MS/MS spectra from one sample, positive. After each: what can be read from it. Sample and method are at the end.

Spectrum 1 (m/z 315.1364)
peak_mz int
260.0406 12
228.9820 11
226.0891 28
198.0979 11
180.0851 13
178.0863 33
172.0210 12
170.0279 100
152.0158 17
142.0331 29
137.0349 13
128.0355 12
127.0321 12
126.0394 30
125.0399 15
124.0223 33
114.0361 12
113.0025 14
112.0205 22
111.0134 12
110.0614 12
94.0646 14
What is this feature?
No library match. No formula scored well. By mass alone: 110.0614 C6H8NO+. It comes off at 4.0 min.

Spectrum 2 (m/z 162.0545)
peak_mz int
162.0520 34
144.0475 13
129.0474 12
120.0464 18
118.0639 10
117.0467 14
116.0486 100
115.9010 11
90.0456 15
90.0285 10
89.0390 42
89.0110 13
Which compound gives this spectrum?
Tentative composition C9H8NO2+. This ion alone may not settle the call. It comes off at 3.5 min.
Assigned peaks: 89.0390 C7H5+ (loss of C2H3NO2); 116.0486 C8H6N+ (loss of CH2O2); 118.0639 C8H8N+ (loss of CO2)

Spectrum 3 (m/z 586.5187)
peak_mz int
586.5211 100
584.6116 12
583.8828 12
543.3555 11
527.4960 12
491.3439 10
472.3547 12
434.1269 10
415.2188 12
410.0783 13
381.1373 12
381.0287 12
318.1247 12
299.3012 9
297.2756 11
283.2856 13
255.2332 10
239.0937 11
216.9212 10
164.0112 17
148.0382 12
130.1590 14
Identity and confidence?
Tentative composition C36H69NNaO3+. This ion alone may not settle the call. It comes off at 12.7 min.

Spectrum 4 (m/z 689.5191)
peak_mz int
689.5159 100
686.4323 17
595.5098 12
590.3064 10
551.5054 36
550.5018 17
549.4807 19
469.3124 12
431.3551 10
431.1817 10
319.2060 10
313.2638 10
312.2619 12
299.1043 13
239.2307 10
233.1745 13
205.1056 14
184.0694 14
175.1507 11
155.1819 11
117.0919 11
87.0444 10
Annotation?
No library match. No formula scored well. By mass alone: 117.0919 C6H13O2+, 87.0444 C4H7O2+. It comes off at 10.0 min.

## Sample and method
Study organism: Homo sapiens
Acquired on: maXis
Preparation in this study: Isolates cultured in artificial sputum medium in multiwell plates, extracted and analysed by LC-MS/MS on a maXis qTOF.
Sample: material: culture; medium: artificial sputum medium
Title: CF Strains ASM Media
